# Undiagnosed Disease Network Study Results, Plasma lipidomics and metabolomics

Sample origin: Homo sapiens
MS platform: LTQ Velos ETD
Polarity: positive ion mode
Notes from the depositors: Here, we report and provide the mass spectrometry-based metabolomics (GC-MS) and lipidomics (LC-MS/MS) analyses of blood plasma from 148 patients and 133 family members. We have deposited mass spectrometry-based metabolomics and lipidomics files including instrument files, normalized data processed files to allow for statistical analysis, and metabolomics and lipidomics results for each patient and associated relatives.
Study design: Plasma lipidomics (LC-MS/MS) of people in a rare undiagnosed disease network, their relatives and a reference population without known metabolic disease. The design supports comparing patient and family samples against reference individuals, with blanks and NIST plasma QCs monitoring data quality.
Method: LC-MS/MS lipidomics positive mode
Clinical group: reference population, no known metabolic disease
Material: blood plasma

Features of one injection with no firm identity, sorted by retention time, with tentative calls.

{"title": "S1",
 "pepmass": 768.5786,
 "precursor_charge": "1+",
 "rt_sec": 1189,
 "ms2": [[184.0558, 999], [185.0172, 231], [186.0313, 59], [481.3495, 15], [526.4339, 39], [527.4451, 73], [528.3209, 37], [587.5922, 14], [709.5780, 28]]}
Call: Best ion formula, uncertain: C44H81NO7P+. The selected precursor is its M+2 isotope peak.

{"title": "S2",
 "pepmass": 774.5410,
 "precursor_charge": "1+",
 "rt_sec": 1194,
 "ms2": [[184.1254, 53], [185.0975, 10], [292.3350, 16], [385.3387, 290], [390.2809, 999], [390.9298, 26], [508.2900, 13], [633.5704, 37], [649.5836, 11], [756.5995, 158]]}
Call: Best ion formula, uncertain: C45H77NO7P+.

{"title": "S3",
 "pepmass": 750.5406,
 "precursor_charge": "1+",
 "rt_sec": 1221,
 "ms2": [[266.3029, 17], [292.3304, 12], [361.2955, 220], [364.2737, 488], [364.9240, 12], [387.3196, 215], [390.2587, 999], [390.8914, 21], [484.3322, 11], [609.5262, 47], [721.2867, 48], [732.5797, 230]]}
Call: Best ion formula, uncertain: C43H77NO7P+.

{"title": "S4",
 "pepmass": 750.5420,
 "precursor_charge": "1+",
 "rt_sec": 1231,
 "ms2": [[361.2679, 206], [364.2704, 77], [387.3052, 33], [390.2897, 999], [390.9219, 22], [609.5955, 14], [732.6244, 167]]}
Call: Best ion formula, uncertain: C43H77NO7P+. This scan alone may not settle the call.

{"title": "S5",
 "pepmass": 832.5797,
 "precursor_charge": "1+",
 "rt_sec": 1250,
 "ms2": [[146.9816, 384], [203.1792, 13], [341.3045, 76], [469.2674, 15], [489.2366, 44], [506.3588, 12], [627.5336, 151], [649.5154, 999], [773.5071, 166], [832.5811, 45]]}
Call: Tentatively the lipid PC 38:4 (C46H84NO8P, [M+Na]+).
Fragment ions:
- 146.9816: C2H5NaO4P+
- 341.3045: C21H41O3+
- 489.2366: C25H39NaO6P+
- 627.5336: C41H71O4+
- 773.5071: C43H75NaO8P+ loss of C3H9N
- 832.5811: C46H84NNaO8P+ precursor

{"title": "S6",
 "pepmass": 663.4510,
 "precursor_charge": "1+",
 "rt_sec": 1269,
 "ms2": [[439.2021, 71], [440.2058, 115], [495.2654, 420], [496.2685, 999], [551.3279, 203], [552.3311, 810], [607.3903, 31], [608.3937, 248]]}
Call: [M+H]+ of C42H63O4P, probably Tris(2,4-di-tert-butylphenyl)phosphate, CC(C)(C)c1ccc(OP(=O)(Oc2ccc(C(C)(C)C)cc2C(C)(C)C)Oc2ccc(C(C)(C)C)cc2C(C)(C)C)c(C(C)(C)C)c1.

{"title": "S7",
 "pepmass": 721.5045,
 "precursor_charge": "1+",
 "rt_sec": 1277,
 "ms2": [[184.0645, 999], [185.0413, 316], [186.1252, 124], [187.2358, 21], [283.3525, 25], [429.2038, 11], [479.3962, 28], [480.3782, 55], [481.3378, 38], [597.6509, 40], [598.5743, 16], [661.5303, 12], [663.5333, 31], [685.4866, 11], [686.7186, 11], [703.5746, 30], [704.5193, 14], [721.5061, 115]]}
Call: Best ion formula, uncertain: C38H73O12+. This scan alone may not settle the call. Some main peaks are unassigned, so the spectrum may be mixed.

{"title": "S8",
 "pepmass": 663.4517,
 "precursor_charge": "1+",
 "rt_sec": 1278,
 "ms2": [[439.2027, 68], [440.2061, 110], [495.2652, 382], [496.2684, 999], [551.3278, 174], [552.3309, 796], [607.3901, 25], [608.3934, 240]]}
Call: [M+H]+ of C42H63O4P, probably Tris(2,4-di-tert-butylphenyl)phosphate, CC(C)(C)c1ccc(OP(=O)(Oc2ccc(C(C)(C)C)cc2C(C)(C)C)Oc2ccc(C(C)(C)C)cc2C(C)(C)C)c(C(C)(C)C)c1.

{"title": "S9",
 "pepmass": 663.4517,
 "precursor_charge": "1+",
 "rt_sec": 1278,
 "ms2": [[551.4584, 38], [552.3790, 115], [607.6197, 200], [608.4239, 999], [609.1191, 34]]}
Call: Ion formula C42H64O4P+; adduct and structure open. This scan alone may not settle the call.

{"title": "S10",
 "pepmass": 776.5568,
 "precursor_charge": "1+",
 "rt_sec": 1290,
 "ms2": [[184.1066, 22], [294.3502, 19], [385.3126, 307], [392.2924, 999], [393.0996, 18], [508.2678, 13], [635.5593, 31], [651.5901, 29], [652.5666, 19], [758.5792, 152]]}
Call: Tentatively the lipid PE 40:5 (C45H80NO8P, [M+H-H2O]+).
Fragment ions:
- 392.2924: C20H43NO4P+

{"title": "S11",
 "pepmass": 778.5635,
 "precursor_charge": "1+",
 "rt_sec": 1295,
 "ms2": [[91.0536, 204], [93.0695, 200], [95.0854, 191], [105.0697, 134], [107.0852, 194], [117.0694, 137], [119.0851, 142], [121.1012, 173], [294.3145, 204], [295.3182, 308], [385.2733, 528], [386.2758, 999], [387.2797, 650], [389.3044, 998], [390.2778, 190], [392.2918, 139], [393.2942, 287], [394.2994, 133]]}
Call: Best ion formula, uncertain: C45H79NO7P+. The selected precursor is its M+2 isotope peak.

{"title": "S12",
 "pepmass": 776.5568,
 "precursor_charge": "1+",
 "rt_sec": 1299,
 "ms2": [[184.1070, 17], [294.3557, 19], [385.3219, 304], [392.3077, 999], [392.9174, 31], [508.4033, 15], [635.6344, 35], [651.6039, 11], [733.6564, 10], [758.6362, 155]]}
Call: Ion formula C45H79NO7P+; adduct and structure open. Class: Glycerophospholipids. This scan alone may not settle the call.

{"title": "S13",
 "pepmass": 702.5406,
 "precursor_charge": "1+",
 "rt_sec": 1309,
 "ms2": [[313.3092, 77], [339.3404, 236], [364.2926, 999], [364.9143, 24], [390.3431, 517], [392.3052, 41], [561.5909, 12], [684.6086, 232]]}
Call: Best ion formula, uncertain: C39H77NO7P+. This scan alone may not settle the call. Some main peaks are unassigned, so the spectrum may be mixed.

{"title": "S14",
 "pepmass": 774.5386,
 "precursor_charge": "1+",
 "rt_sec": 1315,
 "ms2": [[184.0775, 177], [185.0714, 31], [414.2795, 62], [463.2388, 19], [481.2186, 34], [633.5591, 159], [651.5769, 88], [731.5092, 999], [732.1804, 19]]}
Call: Best ion formula, uncertain: C43H78NNaO7P+. This scan alone may not settle the call. Some main peaks are unassigned, so the spectrum may be mixed.

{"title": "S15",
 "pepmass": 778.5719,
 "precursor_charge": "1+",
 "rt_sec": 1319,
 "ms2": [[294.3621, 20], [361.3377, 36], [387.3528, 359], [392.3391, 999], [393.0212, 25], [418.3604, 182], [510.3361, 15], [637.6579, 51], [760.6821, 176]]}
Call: Best ion formula, uncertain: C45H81NO7P+. This scan alone may not settle the call.
